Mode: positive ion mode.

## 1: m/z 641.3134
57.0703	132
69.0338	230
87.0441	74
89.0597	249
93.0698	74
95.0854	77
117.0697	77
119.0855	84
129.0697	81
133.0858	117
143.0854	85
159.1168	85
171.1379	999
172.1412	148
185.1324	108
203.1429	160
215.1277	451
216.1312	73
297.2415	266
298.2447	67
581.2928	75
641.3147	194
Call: Small ions: 171.1379 C10H19O2+, 159.1168 C12H15+, 143.0854 C11H11+, 129.0697 C10H9+, 119.0855 C9H11+, 117.0697 C9H9+, 95.0854 C7H11+, 93.0698 C7H9+, 89.0597 C4H9O2+, 87.0441 C4H7O2+, 69.0338 C4H5O+, 57.0703 C4H9+. Commonly read as 89.0597 (polyethylene glycol unit), though other structures fit. Candidate ion formulas, none certain: C32H49O13+, score 0.14; C30H50NaO13+, score 0.12. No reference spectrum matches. RT = 6.2 min

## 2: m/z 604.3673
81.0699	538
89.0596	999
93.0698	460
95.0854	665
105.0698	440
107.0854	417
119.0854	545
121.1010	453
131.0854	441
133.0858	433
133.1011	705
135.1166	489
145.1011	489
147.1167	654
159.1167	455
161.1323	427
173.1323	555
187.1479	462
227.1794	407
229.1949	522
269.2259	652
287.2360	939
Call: Small ions: 173.1323 C13H17+, 161.1323 C12H17+, 159.1167 C12H15+, 147.1167 C11H15+, 145.1011 C11H13+, 135.1166 C10H15+, 131.0854 C10H11+, 121.1010 C9H13+, 119.0854 C9H11+, 107.0854 C8H11+, 105.0698 C8H9+, 95.0854 C7H11+, 93.0698 C7H9+, 89.0596 C4H9O2+, 81.0699 C6H9+. Commonly read as 89.0596 (polyethylene glycol unit), though other structures fit. Candidate ion formulas, none certain: C30H54NO11+, score 0.35. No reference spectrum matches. RT = 6.2 min

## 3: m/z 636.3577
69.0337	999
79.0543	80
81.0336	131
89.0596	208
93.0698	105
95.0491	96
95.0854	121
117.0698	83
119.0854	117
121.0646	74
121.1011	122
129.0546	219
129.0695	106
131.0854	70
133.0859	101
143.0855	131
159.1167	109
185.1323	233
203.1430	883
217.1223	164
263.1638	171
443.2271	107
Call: Candidate ion formulas, none certain: C30H54NO13+, score 0.73. Under C30H54NO13+: main product ions: 443.2271 C22H35O9+, 263.1638 C16H23O3+, 217.1223 C14H17O2+, 203.1430 C14H19O+, 185.1323 C14H17+, 159.1167 C12H15+, 143.0855 C11H11+, 131.0854 C10H11+, 129.0695 C10H9+, 129.0546 C6H9O3+, 121.1011 C9H13+, 121.0646 C8H9O+, 119.0854 C9H11+, 117.0698 C9H9+, 95.0854 C7H11+, 95.0491 C6H7O+, 93.0698 C7H9+, 89.0596 C4H9O2+, 81.0336 C5H5O+, 79.0543 C6H7+, 69.0337 C4H5O+. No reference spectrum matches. RT = 6.2 min

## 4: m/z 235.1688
57.0703	178 C4H9+ (*C(C)(C)C)
123.0440	13 C7H7O2+ (loss of C8H16)
179.1065	242 C11H15O2+ (*c1cc(C=O)cc(C(C)(C)C)c1O)
180.1098	13
189.0433	8
235.1691	999 precursor
Call: [M+H]+ of C15H22O2, probably 3,5-Ditert-butyl-4-hydroxybenzaldehyde, CC(C)(C)c1cc(C=O)cc(C(C)(C)C)c1O. RT = 6.2 min.
Chance of each structure for C15H22O2 [M+H]+: 0.88 3,5-Ditert-butyl-4-hydroxybenzaldehyde, CC(C)(C)c1cc(C=O)cc(C(C)(C)C)c1O; 0.06 3,5-Di-tert-butylsalicylaldehyde, CC(C)(C)c1cc(C=O)c(O)c(C(C)(C)C)c1; 0.06 something else

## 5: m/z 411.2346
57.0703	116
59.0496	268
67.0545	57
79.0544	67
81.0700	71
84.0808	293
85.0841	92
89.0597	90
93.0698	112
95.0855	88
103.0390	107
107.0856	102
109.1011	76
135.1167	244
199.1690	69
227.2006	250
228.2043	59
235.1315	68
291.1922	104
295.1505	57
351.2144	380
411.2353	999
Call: Mass differences fit C2H4O2 to 351.2144. Small ions: 135.1167 C10H15+, 109.1011 C8H13+, 107.0856 C8H11+, 103.0390 C4H7O3+, 95.0855 C7H11+, 93.0698 C7H9+, 89.0597 C4H9O2+, 84.0808 C5H10N+, 81.0700 C6H9+, 79.0544 C6H7+, 67.0545 C5H7+, 59.0496 C3H7O+, 57.0703 C4H9+. Commonly read as 89.0597 (polyethylene glycol unit), 84.0808 (lysine or pipecolate immonium), though other structures fit. No confident formula. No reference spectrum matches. RT = 6.2 min

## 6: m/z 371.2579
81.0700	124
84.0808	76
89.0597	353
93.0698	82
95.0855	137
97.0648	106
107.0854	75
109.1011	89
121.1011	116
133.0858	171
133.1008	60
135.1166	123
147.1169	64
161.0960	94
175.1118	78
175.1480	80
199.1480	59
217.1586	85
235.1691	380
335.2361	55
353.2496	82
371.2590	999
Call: Mass differences fit 2 H2O to 335.2361. Small ions: 147.1169 C11H15+, 135.1166 C10H15+, 121.1011 C9H13+, 109.1011 C8H13+, 107.0854 C8H11+, 97.0648 C6H9O+, 95.0855 C7H11+, 93.0698 C7H9+, 89.0597 C4H9O2+, 84.0808 C5H10N+, 81.0700 C6H9+. Commonly read as 89.0597 (polyethylene glycol unit), 84.0808 (lysine or pipecolate immonium), though other structures fit. No confident formula. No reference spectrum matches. RT = 6.2 min

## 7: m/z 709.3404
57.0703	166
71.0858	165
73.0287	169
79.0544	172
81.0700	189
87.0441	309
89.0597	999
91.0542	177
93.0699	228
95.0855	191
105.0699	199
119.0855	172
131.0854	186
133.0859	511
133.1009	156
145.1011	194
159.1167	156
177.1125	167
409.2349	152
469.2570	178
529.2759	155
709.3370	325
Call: Mass differences fit C6H12O6 to 529.2759. Small ions: 159.1167 C12H15+, 145.1011 C11H13+, 131.0854 C10H11+, 119.0855 C9H11+, 105.0699 C8H9+, 95.0855 C7H11+, 93.0699 C7H9+, 91.0542 C7H7+, 89.0597 C4H9O2+, 87.0441 C4H7O2+, 81.0700 C6H9+, 79.0544 C6H7+, 73.0287 C3H5O2+, 71.0858 C5H11+, 57.0703 C4H9+. Commonly read as 91.0542 (benzyl or tropylium), 89.0597 (polyethylene glycol unit), though other structures fit. Candidate ion formulas, none certain: C29H58O17P+, score 0.22; C36H53O14+, score 0.21; C34H54NaO14+, score 0.09. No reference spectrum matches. RT = 6.3 min

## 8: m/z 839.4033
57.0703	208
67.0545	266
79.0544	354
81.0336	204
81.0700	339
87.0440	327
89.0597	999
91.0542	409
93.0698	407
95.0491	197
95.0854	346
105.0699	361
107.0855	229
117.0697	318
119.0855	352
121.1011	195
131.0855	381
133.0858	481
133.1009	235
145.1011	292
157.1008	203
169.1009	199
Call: Small ions: 169.1009 C13H13+, 157.1008 C12H13+, 145.1011 C11H13+, 131.0855 C10H11+, 121.1011 C9H13+, 119.0855 C9H11+, 117.0697 C9H9+, 107.0855 C8H11+, 105.0699 C8H9+, 95.0854 C7H11+, 95.0491 C6H7O+, 93.0698 C7H9+, 91.0542 C7H7+, 89.0597 C4H9O2+, 87.0440 C4H7O2+, 81.0700 C6H9+, 81.0336 C5H5O+, 79.0544 C6H7+, 67.0545 C5H7+, 57.0703 C4H9+. Commonly read as 91.0542 (benzyl or tropylium), 89.0597 (polyethylene glycol unit), though other structures fit. No confident formula. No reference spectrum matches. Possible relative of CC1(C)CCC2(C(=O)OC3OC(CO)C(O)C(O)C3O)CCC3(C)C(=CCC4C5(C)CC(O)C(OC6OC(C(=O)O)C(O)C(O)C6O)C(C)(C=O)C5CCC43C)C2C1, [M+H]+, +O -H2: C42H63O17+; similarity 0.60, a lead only. RT = 6.3 min

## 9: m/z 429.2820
67.0546	161 C5H7+
69.0702	158 C5H9+
81.0700	307 C6H9+
93.0699	210 C7H9+
95.0855	302 C7H11+
98.9752	174
109.1012	169 C8H13+
116.9859	154
119.0855	173 C9H11+
121.1011	149 C9H13+
131.0854	159 C10H11+
134.9963	151
145.1011	187 C11H13+
149.0961	846 C10H13O+
151.0753	565 C9H11O2+
175.1118	198 C12H15O+
177.0909	999 C11H13O2+
189.1273	812 C13H17O+
191.1065	870 C12H15O2+
205.1223	720 C13H17O2+
233.1897	233 C16H25O+ (loss of C5H17NaO6)
429.2838	979 precursor
Call: Ion formula probably C21H42NaO7+. This ion alone may not settle the call. RT = 6.3 min

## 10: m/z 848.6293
57.0339	79 C3H5O+
59.0495	999 C3H7O+
87.0440	31
89.0596	53 C4H9O2+ (*COC(C)CO)
115.0752	55 C6H11O2+
117.0909	354 C6H13O2+
175.1328	120 C9H19O3+
233.1738	32
351.2315	35
447.3467	33
Call: [M+NH4]+ of C42H86O15, probably CC(O)COC(C)COC(C)COC(C)COC(C)COC(C)COC(C)COC(C)COC(C)COC(C)COC(C)COC(C)COC(C)COC(C)CO. Class: Organooxygen compounds. RT = 6.3 min.
Chance of each structure for C42H86O15 [M+NH4]+: 0.78 CC(O)COC(C)COC(C)COC(C)COC(C)COC(C)COC(C)COC(C)COC(C)COC(C)COC(C)COC(C)COC(C)COC(C)CO; 0.22 something else

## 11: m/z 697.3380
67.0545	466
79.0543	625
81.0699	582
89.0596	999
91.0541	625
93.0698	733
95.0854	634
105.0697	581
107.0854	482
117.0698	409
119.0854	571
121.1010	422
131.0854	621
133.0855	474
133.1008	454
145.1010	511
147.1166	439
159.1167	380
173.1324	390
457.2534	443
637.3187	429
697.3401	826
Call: Mass differences fit C2H4O2 to 637.3187. Small ions: 173.1324 C13H17+, 159.1167 C12H15+, 147.1166 C11H15+, 145.1010 C11H13+, 131.0854 C10H11+, 121.1010 C9H13+, 119.0854 C9H11+, 117.0698 C9H9+, 107.0854 C8H11+, 105.0697 C8H9+, 95.0854 C7H11+, 93.0698 C7H9+, 91.0541 C7H7+, 89.0596 C4H9O2+, 81.0699 C6H9+, 79.0543 C6H7+, 67.0545 C5H7+. Commonly read as 91.0541 (benzyl or tropylium), 89.0596 (polyethylene glycol unit), though other structures fit. Candidate ion formulas, none certain: C30H53N2O16+, score 0.33; C42H49O9+, score 0.17. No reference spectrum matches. RT = 6.3 min

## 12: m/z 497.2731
57.0703	146 C4H9+
59.0495	145 C3H7O+
67.0545	142 C5H7+
81.0700	234 C6H9+
89.0597	182 C4H9O2+
91.0542	131 C7H7+
93.0698	146 C7H9+
95.0854	287 C7H11+
98.9841	583
105.0698	147 C8H9+
119.0854	261 C9H11+
133.1010	160
135.1167	125 C10H15+
155.0103	729
156.0138	118
161.1324	329 C12H17+
173.0208	189
179.1429	168 C12H19O+
227.2005	232 C14H27O2+
377.2297	307 C20H34NaO5+ (loss of C4H8O4)
437.2509	519 C22H38NaO7+ (loss of C2H4O2)
497.2715	999 precursor
Call: Ion C24H42NaO9+, likely [M+Na]+ of C24H42O9; structure open. This scan alone may not settle the call. RT = 6.3 min

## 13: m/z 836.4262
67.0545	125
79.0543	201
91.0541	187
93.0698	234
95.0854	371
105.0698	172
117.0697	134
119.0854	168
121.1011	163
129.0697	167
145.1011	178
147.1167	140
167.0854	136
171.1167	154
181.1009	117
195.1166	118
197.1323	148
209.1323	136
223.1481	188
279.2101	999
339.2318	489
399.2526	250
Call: Small ions: 171.1167 C13H15+, 147.1167 C11H15+, 145.1011 C11H13+, 129.0697 C10H9+, 121.1011 C9H13+, 119.0854 C9H11+, 117.0697 C9H9+, 105.0698 C8H9+, 95.0854 C7H11+, 93.0698 C7H9+, 91.0541 C7H7+, 79.0543 C6H7+, 67.0545 C5H7+. Commonly read as 91.0541 (benzyl or tropylium), though other structures fit. No confident formula. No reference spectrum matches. RT = 6.3 min

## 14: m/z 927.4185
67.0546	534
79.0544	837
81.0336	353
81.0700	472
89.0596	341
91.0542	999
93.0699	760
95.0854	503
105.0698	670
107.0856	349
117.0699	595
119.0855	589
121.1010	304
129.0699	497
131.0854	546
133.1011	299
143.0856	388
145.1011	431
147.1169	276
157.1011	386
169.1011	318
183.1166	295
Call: Small ions: 169.1011 C13H13+, 157.1011 C12H13+, 147.1169 C11H15+, 145.1011 C11H13+, 143.0856 C11H11+, 131.0854 C10H11+, 129.0699 C10H9+, 121.1010 C9H13+, 119.0855 C9H11+, 117.0699 C9H9+, 107.0856 C8H11+, 105.0698 C8H9+, 95.0854 C7H11+, 93.0699 C7H9+, 91.0542 C7H7+, 89.0596 C4H9O2+, 81.0700 C6H9+, 81.0336 C5H5O+, 79.0544 C6H7+, 67.0546 C5H7+. Commonly read as 91.0542 (benzyl or tropylium), 89.0596 (polyethylene glycol unit), though other structures fit. No confident formula. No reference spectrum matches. RT = 6.3 min

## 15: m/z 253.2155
55.0547	183 C4H7+ (loss of C12H22O2)
57.0703	337 C4H9+ (loss of C12H20O2)
67.0545	209 C5H7+ (loss of C11H22O2)
69.0701	375 C5H9+ (loss of C11H20O2)
79.0543	153 C6H7+ (loss of C10H22O2)
81.0700	400 C6H9+ (loss of C10H20O2)
83.0856	249 C6H11+ (loss of C10H18O2)
85.1012	999 C6H13+ (loss of C10H16O2)
91.0541	99 C7H7+ (loss of C9H22O2)
93.0698	82 C7H9+ (loss of C9H20O2)
95.0854	521 C7H11+ (loss of C9H18O2)
97.1011	255 C7H13+ (loss of C9H16O2)
107.0855	239 C8H11+ (loss of C8H18O2)
109.1011	252 C8H13+ (loss of C8H16O2)
111.1167	91 C8H15+ (loss of C8H14O2)
113.0960	700 C7H13O+ (loss of C9H16O)
119.0854	113 C9H11+ (loss of C7H18O2)
123.1167	149 C9H15+ (loss of C7H14O2)
133.1010	148
147.1167	95
217.1951	89 C16H25+ (loss of 2 H2O)
253.2160	107 precursor
Call: [M+H-H2O]+ of C16H30O3; best candidate, uncertain: 10-keto palmitic acid, CCCCCCC(=O)CCCCCCCCC(=O)O. Class: Fatty Acyls. RT = 6.3 min.
Chance of each structure for C16H30O3 [M+H-H2O]+: 0.58 10-keto palmitic acid, CCCCCCC(=O)CCCCCCCCC(=O)O; 0.42 something else

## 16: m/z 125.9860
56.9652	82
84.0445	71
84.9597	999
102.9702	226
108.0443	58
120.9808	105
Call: Reads as calcium adduct ion (CaC3H4NO2+). RT = 6.3 min

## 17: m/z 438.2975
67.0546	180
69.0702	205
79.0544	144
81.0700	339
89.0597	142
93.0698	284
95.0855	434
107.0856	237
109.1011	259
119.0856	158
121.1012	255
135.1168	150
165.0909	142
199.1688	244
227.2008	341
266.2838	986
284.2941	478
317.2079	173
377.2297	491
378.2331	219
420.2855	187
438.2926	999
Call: Small ions: 135.1168 C10H15+, 121.1012 C9H13+, 119.0856 C9H11+, 109.1011 C8H13+, 107.0856 C8H11+, 95.0855 C7H11+, 93.0698 C7H9+, 89.0597 C4H9O2+, 81.0700 C6H9+, 79.0544 C6H7+, 69.0702 C5H9+, 67.0546 C5H7+. Candidate ion formulas, none certain: C23H40N3O5+, score 0.09. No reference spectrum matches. RT = 6.4 min

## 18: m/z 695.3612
57.0703	200 C4H9+
71.0857	375 C5H11+
81.0699	168 C6H9+
87.0440	291 C4H7O2+
89.0596	999 C4H9O2+
91.0541	156 C7H7+
93.0698	213 C7H9+
95.0854	184 C7H11+
105.0698	150 C8H9+
107.0854	149 C8H11+
119.0855	161 C9H11+
121.0646	135 C8H9O+
131.0854	165 C10H11+
133.0858	483
133.1007	153
145.1011	168 C11H13+
159.1167	139 C12H15+
177.1122	163 C8H17O4+
395.2558	140 C24H36NaO3+
455.2769	152 C26H40NaO5+
635.3399	148 C32H52NaO11+ (loss of C2H4O2)
695.3616	269 precursor
Call: Ion formula probably C34H56NaO13+. This ion alone may not settle the call. RT = 6.4 min

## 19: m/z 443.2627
55.0547	99 C4H7+
67.0545	115 C5H7+
69.0701	177 C5H9+
79.0543	83 C6H7+
81.0699	157 C6H9+
83.0855	51 C6H11+
91.0541	210 C7H7+
93.0698	100 C7H9+
95.0854	222 C7H11+
105.0698	264 C8H9+
107.0854	104 C8H11+
109.1011	118 C8H13+
119.0854	398 C9H11+
121.1011	80 C9H13+
123.1167	51 C9H15+
133.1010	302
147.1167	487 C11H15+
161.1324	182 C12H17+
165.0909	314 C10H13O2+
175.1481	49 C13H19+
203.1794	999 C15H23+
204.1827	68
Call: Ion C23H39O8+, likely [M+H]+ of C23H38O8; structure open. RT = 6.4 min.
Chance of each structure for C23H38O8 [M+H]+: 0.20 Cochliobolin E, CC(=O)OCC1C2C(COC3OC(CO)C(O)C(O)C3O)=C(C)C1(C)CCC2C(C)C; 0.80 something else

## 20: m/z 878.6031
87.0441	45 C4H7O2+
89.0597	261 C4H9O2+
133.0858	142
177.1121	30
227.2005	999 C14H27O2+
228.2039	63
Call: Likely CCCCCCCCCCCC(=O)OCCOCCOCCOCCOCCOCCOCCOCCOCCOCCOCCOCCOCCOCCOCCO or a close isomer (C42H84O17, [M+NH4]+). Class: Fatty Acyls. RT = 6.5 min.
Chance of each structure for C42H84O17 [M+NH4]+: 0.75 CCCCCCCCCCCC(=O)OCCOCCOCCOCCOCCOCCOCCOCCOCCOCCOCCOCCOCCOCCOCCO; 0.25 something else

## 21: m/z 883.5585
57.0703	37 C4H9+
71.0858	93 C5H11+
73.0650	38 C4H9O+
79.0544	33 C6H7+
87.0441	203 C4H7O2+
89.0597	465 C4H9O2+
90.0631	39
91.0543	36 C7H7+
93.0697	34 C7H9+
95.0855	32 C7H11+
103.0389	81 C4H7O3+
121.0645	34 C8H9O+
131.0856	40 C10H11+
133.0860	205
177.1120	35 C8H17O4+
227.2006	250 C14H27O2+
228.2035	255
229.2069	154
291.2303	33 C17H32NaO2+
447.3494	32
683.3853	38 C30H60NaO15+
883.5611	999 precursor
Call: Tentatively CCCCCCCCCCCC(=O)OCCOCCOCCOCCOCCOCCOCCOCCOCCOCCOCCOCCOCCOCCOCCO or a related isomer (C42H84O17, [M+Na]+). RT = 6.5 min.
Chance of each structure for C42H84O17 [M+Na]+: 0.68 CCCCCCCCCCCC(=O)OCCOCCOCCOCCOCCOCCOCCOCCOCCOCCOCCOCCOCCOCCOCCO; 0.32 something else

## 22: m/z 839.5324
61.0696	12
71.0858	15 C5H11+
73.0288	14 C3H5O2+
73.0653	12 C4H9O+
81.0698	12 C6H9+
87.0439	59 C4H7O2+
89.0597	129 C4H9O2+
90.0630	15
103.0389	15 C4H7O3+
121.0648	16 C8H9O+
133.0860	67
177.1132	18
227.2011	70 C14H27O2+
228.2044	80
229.2070	46
230.2084	14
312.7702	15
456.7714	13
461.4878	14
573.5959	14
639.3593	51
839.5343	999 precursor
Call: Tentatively CCCCCCCCCCCC(=O)OCCOCCOCCOCCOCCOCCOCCOCCOCCOCCOCCOCCOCCOCCO or a related isomer (C40H80O16, [M+Na]+). RT = 6.5 min.
Chance of each structure for C40H80O16 [M+Na]+: 0.59 CCCCCCCCCCCC(=O)OCCOCCOCCOCCOCCOCCOCCOCCOCCOCCOCCOCCOCCOCCO; 0.41 something else

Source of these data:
Species: Homo sapiens
Mass spectrometer: Q Exactive
Study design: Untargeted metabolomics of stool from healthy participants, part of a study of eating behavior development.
Method: C18 RP-UHPLC, Q Exactive, positive mode
Clinical group: healthy
Extract: ethanol-water (9:1)
Material: stool
Data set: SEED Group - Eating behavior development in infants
